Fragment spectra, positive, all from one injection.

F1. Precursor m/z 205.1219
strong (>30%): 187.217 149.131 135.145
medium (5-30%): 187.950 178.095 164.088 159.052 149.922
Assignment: Composition C13H17O2+; not identified further. This scan alone may not settle the call. Some main peaks are unassigned, so the spectrum may be mixed. Observed at 565 s.

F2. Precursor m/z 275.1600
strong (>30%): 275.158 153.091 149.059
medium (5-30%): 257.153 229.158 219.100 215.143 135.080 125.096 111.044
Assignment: Ranked ion formulas (unconfirmed): C12H23N2O5+ 0.35. Observed at 577 s.

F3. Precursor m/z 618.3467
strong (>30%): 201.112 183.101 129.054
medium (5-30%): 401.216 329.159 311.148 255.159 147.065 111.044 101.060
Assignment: Likely (AA-BD)3 cyclic, O=C1CCCCC(=O)OCCCCOC(=O)CCCCC(=O)OCCCCOC(=O)CCCCC(=O)OCCCCO1 (C30H48O12, [M+NH4]+). Likely class: Carboxylic acids and derivatives. Observed at 563 s.
Ranked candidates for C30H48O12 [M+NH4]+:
0.82 (AA-BD)3 cyclic, O=C1CCCCC(=O)OCCCCOC(=O)CCCCC(=O)OCCCCOC(=O)CCCCC(=O)OCCCCO1
0.18 none of these
Fragment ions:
101.060 C5H9O2+
111.044 C6H7O2+
129.054 C6H9O3+
147.065 C6H11O4+
183.101 C10H15O3+
201.112 C10H17O4+
255.159 C14H23O4+
311.148 C16H23O6+
329.159 C16H25O7+
401.216 C20H33O8+

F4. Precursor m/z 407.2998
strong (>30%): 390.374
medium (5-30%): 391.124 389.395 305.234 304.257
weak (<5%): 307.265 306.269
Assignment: Tentative composition C22H39N4O3+. This scan alone may not settle the call. Some main peaks are unassigned, so the spectrum may be mixed. Observed at 554 s.

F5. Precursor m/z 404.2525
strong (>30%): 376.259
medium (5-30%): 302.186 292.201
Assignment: Tentative composition C22H34N3O4+. Observed at 593 s.
Fragment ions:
292.201 C16H26N3O2+
302.186 C17H24N3O2+
376.259 C21H34N3O3+ (loss of CO)

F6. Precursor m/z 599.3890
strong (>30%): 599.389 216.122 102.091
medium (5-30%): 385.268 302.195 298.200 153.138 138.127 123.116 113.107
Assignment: Ranked ion formulas (unconfirmed): C31H55N2O9+ 0.12. Low-mass fragments fit 153.138 C9H17N2+, 138.127 C9H16N+, 123.116 C9H15+, 113.107 C6H13N2+. Observed at 555 s.

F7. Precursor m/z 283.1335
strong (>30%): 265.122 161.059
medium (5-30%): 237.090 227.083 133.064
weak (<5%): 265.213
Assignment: Ion C18H19O3+, likely [M+H]+ of C18H18O3; structure open. Observed at 594 s.
Fragment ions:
133.064 C9H9O+
161.059 C10H9O2+
237.090 C16H13O2+ (loss of C2H6O)
265.122 C18H17O2+ (loss of H2O)

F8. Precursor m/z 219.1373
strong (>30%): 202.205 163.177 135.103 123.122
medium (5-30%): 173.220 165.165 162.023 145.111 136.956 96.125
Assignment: Composition C14H19O2+; not identified further. This scan alone may not settle the call. Some main peaks are unassigned, so the spectrum may be mixed. Observed at 596 s.

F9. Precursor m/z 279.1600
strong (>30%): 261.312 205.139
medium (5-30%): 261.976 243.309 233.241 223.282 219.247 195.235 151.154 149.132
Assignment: Tentative composition C16H23O4+. This scan alone may not settle the call. Some main peaks are unassigned, so the spectrum may be mixed. Observed at 557 s.

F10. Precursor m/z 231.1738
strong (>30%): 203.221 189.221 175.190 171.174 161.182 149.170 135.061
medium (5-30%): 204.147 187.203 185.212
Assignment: Composition C16H23O+; not identified further. This scan alone may not settle the call. Some main peaks are unassigned, so the spectrum may be mixed. Observed at 592 s.

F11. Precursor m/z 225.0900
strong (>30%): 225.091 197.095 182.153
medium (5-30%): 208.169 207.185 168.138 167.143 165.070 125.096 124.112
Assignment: Ion C15H13O2+, likely [M+H]+ of C15H12O2; structure open. Observed at 580 s.

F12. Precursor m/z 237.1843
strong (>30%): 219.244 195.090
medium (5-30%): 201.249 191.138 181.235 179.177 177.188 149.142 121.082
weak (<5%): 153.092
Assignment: Tentative composition C15H25O2+. This scan alone may not settle the call. Some main peaks are unassigned, so the spectrum may be mixed. Observed at 551 s.

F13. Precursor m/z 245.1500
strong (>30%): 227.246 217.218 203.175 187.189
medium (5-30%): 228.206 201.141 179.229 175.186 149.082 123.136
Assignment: No annotation. Observed at 587 s.

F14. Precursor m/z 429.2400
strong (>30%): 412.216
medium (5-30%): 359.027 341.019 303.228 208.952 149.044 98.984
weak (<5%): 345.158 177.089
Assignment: Likely siloxane background ion. This scan alone may not settle the call. Observed at 562 s.

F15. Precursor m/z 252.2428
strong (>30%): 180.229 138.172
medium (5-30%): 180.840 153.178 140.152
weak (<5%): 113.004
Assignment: Composition C15H30N3+; not identified further. This scan alone may not settle the call. Some main peaks are unassigned, so the spectrum may be mixed. Observed at 555 s.

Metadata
Sample origin: Homo sapiens
Instrument: LTQ Orbitrap Velos
Sample metadata: material: primary human airway epithelial cells; method: lipidomics LC-MS/MS positive mode, HSS T3 column, LTQ Orbitrap Velos; treatment: icMERS-CoV infection; time: 12 h
Study: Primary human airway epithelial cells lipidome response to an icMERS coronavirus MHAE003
